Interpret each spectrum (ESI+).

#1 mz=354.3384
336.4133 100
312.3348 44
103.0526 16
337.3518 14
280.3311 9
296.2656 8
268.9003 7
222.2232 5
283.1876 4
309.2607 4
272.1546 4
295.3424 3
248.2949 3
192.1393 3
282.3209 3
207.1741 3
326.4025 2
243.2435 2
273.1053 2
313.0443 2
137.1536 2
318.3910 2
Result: Best ion formula, uncertain: C22H44NO2+. This scan alone may not settle the call. Some main peaks are unassigned, so the spectrum may be mixed. It comes off at 14.7 min.

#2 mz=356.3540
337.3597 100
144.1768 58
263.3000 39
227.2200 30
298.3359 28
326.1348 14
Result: Best ion formula, uncertain: C22H46NO2+. Some main peaks are unassigned, so the spectrum may be mixed. It comes off at 14.7 min.

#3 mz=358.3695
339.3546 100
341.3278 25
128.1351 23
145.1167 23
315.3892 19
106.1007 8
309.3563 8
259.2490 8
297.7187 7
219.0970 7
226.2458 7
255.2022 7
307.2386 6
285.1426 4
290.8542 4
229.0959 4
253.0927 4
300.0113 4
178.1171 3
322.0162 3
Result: Best ion formula, uncertain: C22H48NO2+. Some main peaks are unassigned, so the spectrum may be mixed. It comes off at 14.6 min.

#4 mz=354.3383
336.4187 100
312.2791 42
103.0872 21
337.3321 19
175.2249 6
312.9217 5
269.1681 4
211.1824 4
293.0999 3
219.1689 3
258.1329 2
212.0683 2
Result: Best ion formula, uncertain: C22H44NO2+. This scan alone may not settle the call. Some main peaks are unassigned, so the spectrum may be mixed. It comes off at 14.5 min.

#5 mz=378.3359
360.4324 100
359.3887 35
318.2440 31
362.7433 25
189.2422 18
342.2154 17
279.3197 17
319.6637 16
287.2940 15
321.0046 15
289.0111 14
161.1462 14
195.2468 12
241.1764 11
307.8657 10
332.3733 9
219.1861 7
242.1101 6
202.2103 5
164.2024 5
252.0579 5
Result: Ion formula C22H45NNaO2+; adduct and structure open. This ion alone may not settle the call. Some main peaks are unassigned, so the spectrum may be mixed. It comes off at 14.6 min.

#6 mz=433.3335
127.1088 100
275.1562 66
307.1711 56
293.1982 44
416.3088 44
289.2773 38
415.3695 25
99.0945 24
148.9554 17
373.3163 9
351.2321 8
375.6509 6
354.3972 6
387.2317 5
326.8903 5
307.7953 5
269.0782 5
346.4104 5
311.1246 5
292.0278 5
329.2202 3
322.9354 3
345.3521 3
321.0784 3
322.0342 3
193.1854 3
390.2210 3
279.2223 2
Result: Best ion formula, uncertain: C27H45O4+. This scan alone may not settle the call. Some main peaks are unassigned, so the spectrum may be mixed. It comes off at 14.4 min.

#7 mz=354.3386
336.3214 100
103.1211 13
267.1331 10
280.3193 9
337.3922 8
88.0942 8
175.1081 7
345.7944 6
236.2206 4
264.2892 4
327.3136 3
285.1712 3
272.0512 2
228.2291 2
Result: Best ion formula, uncertain: C22H44NO2+. This scan alone may not settle the call. Some main peaks are unassigned, so the spectrum may be mixed. It comes off at 14.2 min.

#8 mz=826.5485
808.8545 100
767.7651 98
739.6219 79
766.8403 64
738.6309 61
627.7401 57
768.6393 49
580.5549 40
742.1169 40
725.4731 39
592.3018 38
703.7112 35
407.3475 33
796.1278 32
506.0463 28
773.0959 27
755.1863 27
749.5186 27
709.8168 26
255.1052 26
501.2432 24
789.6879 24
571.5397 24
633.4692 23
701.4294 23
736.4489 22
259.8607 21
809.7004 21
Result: Best ion formula, uncertain: C41H81NO13P+. This ion alone may not settle the call. Some main peaks are unassigned, so the spectrum may be mixed. It comes off at 14.8 min.

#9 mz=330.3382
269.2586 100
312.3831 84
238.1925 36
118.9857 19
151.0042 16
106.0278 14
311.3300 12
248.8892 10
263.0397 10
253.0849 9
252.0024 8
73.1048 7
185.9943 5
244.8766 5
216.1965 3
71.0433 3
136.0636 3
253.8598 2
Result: Ion formula C20H44NO2+; adduct and structure open. This scan alone may not settle the call. Some main peaks are unassigned, so the spectrum may be mixed. It comes off at 14.5 min.

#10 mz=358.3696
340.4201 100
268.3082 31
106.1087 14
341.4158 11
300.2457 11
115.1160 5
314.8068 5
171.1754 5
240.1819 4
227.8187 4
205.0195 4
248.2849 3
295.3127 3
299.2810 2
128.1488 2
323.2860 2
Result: Ion formula C22H48NO2+; adduct and structure open. This scan alone may not settle the call. Some main peaks are unassigned, so the spectrum may be mixed. It comes off at 14.4 min.

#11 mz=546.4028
133.0866 100
291.2337 73 C19H31O2+
247.2069 45 C17H27O+
165.0918 35 C10H13O2+
177.1129 25
121.0654 17 C8H9O+
209.1197 13
147.0817 13 C10H11O+
403.2372 9
315.1798 6
335.2614 5
272.7949 5
503.8011 5
479.8088 5
104.8733 5
196.1901 5
184.8830 5
109.0903 4
327.2260 4
345.0981 4
520.4843 4
357.6575 4
Result: Tentatively CCCCCCCCCc1ccc(OCCOCCOCCOCCOCCOCCOCCO)cc1 or a related isomer (C29H52O8, [M+NH4]+). It comes off at 14.5 min.
Ranked candidates for C29H52O8 [M+NH4]+: 0.21 CCCCCCCCCc1ccc(OCCOCCOCCOCCOCCOCCOCCO)cc1; 0.17 CCCCCCC(C)(C)c1ccc(OCCOCCOCCOCCOCCOCCOCCO)cc1; 0.62 something else

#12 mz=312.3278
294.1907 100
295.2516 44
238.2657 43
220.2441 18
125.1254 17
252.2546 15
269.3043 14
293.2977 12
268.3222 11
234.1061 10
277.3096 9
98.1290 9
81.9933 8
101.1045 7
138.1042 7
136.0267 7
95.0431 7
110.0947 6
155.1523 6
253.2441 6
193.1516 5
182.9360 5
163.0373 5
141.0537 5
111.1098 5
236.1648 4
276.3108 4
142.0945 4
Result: Best ion formula, uncertain: C20H42NO+. This scan alone may not settle the call. Some main peaks are unassigned, so the spectrum may be mixed. It comes off at 14.3 min.

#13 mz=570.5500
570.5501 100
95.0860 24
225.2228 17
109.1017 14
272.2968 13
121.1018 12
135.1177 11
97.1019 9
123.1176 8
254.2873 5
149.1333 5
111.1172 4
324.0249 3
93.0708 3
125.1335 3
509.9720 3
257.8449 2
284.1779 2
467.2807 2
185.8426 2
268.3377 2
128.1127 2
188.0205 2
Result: Low-mass fragments fit 149.1333 C11H17+, 135.1177 C10H15+, 125.1335 C9H17+, 123.1176 C9H15+, 121.1018 C9H13+, 111.1172 C8H15+, 109.1017 C8H13+, 97.1019 C7H13+, 95.0860 C7H11+, 93.0708 C7H9+. No confident formula. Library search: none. It comes off at 14.2 min.

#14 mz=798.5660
615.4994 100 C37H68NaO5+
146.9827 18 C2H5NaO4P+
739.4930 17 C39H73NaO9P+ (loss of C3H9N)
798.5668 6 C42H82NNaO9P+ precursor
593.5191 3
339.2903 3
Result: Likely formula C42H82NO9P ([M+Na]+, ion C42H82NNaO9P+). It comes off at 14.4 min.

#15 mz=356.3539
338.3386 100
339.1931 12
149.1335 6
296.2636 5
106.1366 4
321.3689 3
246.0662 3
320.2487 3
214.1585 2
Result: Ion formula C22H46NO2+; adduct and structure open. This scan alone may not settle the call. It comes off at 14.5 min.

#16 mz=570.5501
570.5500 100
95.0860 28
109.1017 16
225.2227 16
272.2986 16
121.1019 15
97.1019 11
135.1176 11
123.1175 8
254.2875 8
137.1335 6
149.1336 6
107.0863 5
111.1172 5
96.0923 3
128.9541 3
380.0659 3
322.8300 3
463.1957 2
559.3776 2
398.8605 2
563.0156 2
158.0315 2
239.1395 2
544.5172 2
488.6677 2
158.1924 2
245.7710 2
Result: Low-mass fragments fit 149.1336 C11H17+, 137.1335 C10H17+, 135.1176 C10H15+, 123.1175 C9H15+, 121.1019 C9H13+, 111.1172 C8H15+, 109.1017 C8H13+, 107.0863 C8H11+, 97.1019 C7H13+, 95.0860 C7H11+. No confident formula. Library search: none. It comes off at 14.4 min.

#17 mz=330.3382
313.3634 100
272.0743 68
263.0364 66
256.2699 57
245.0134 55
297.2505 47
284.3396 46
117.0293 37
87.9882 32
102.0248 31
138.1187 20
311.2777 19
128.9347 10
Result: Best ion formula, uncertain: C20H44NO2+. This scan alone may not settle the call. Some main peaks are unassigned, so the spectrum may be mixed. It comes off at 14.7 min.

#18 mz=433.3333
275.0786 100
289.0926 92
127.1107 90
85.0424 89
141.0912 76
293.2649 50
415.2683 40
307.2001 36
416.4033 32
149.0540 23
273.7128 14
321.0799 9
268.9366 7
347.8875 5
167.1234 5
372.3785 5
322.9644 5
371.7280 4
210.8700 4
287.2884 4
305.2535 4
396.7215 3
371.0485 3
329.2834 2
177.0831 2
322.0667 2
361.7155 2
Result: Best ion formula, uncertain: C27H45O4+. This scan alone may not settle the call. Some main peaks are unassigned, so the spectrum may be mixed. It comes off at 14.5 min.

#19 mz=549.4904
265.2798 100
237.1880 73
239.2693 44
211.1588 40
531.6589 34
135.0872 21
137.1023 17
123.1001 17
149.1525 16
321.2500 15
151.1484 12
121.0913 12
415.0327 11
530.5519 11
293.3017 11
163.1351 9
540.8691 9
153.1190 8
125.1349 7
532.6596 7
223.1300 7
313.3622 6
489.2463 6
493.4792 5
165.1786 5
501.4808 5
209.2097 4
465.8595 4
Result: Ion formula C35H65O4+; adduct and structure open. This scan alone may not settle the call. Some main peaks are unassigned, so the spectrum may be mixed. It comes off at 14.7 min.

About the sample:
Species: Homo sapiens
Instrument: LTQ Orbitrap Velos
Preparation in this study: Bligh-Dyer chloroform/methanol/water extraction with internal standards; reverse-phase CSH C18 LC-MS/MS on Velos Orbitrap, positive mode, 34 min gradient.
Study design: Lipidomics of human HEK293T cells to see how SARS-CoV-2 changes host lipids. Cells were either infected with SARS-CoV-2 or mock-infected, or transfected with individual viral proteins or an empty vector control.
Time: 48 h
Strain: HEK293T
Material: cells
Treatment: viral protein orf10 plasmid
Title: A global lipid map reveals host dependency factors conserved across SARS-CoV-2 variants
